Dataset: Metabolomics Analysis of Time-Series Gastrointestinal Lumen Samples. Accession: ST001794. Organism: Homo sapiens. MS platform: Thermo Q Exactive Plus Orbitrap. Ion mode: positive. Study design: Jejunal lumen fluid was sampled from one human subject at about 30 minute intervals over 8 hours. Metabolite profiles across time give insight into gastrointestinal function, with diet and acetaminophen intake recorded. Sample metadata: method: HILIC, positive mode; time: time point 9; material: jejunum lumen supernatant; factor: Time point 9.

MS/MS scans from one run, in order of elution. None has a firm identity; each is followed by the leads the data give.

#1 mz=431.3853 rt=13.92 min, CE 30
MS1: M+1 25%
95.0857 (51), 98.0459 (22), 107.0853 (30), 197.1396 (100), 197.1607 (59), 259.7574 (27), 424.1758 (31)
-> Ion formula probably C24H51N2O4+. A better scan would help confirm this.

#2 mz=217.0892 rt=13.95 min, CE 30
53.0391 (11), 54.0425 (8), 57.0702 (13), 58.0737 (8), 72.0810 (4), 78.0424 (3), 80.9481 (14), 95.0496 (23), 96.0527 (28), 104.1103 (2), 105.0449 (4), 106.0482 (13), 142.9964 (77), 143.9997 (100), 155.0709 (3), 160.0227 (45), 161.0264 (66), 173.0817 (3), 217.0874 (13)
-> Losses from the precursor: C4H8 to 161.0264. Low-mass fragments fit 95.0496 C6H7O+, 57.0702 C4H9+, 53.0391 C4H5+.

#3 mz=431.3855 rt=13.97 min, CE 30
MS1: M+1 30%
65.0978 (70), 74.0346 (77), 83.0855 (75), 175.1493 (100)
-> Ion formula probably C24H51N2O4+. A better scan would help confirm this.
Annotated peaks: m/z 175.1493 C13H19+; m/z 83.0855 C6H11+
